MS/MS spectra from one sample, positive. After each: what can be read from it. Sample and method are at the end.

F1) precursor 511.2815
strong (>30%): 90.0555 [C3H8NO2+] 114.0553 [C5H8NO2+] 161.0922 [C6H13N2O3+] 420.2145 475.2605 [C29H35N2O4+] 483.0709 493.2734
medium (5-30%): 70.0658 [C4H8N+] 81.0704 [C6H9+] 86.0971 [C5H12N+] 93.0705 [C7H9+] 100.0393 [C4H6NO2+] 109.1016 [C8H13+] 138.0549 [C7H8NO2+] 139.0869 [C7H11N2O+] 140.0691 183.0775 [C8H11N2O3+] 251.1792 [C19H23+] 267.1195 269.1884 352.1890 [C19H28O6+•] 438.2270 [C26H32NO5+]
Likely formula C29H38N2O6 ([M+H]+, ion C29H39N2O6+). A better scan would help confirm this. Observed at 9.9 min.

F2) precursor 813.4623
strong (>30%): 85.0291 [C4H5O2+] 95.0861 [C7H11+] 109.1015 [C8H13+] 141.0183 [C6H5O4+] 440.3606 458.3712
medium (5-30%): 81.0706 [C6H9+] 97.0289 [C5H5O2+] 107.0859 [C8H11+] 119.0859 [C9H11+] 121.1012 [C9H13+] 133.1012 [C10H13+] 135.1169 [C10H15+] 147.1168 [C11H15+] 149.1328 [C11H17+] 161.1329 [C12H17+] 163.0604 [C6H11O5+] 184.0739 [C9H12O4+•] 201.1642 [C15H21+] 422.3491 439.3555 457.3670 [C30H49O3+]
Tentatively Kudzusaponin SA1, CC1(C)CC2C3=CCC4C5(C)CCC(OC6OC(C(=O)O)C(O)C(O)C6OC6OC(CO)C(O)C(O)C6O)C(C)(CO)C5CCC4(C)C3(C)CCC2(C)C(O)C1O or a related isomer (C42H68O15, [M+H]+). Observed at 10.0 min.

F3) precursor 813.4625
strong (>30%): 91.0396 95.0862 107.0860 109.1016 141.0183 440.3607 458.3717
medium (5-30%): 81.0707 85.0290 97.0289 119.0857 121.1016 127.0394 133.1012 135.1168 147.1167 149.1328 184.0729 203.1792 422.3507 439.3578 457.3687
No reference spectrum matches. Formula: undetermined. Fragments with one fitting formula: 149.1328 C11H17+, 147.1167 C11H15+, 135.1168 C10H15+, 133.1012 C10H13+, 127.0394 C6H7O3+, 121.1016 C9H13+, 119.0857 C9H11+, 109.1016 C8H13+, 107.0860 C8H11+, 97.0289 C5H5O2+, 95.0862 C7H11+, 91.0396 C3H7O3+, 85.0290 C4H5O2+. Observed at 10.0 min.

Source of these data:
Species: Streptomyces clavuligerus
Acquired on: Q Exactive
Extract: methanol
Genotype: nocE overexpression
Study: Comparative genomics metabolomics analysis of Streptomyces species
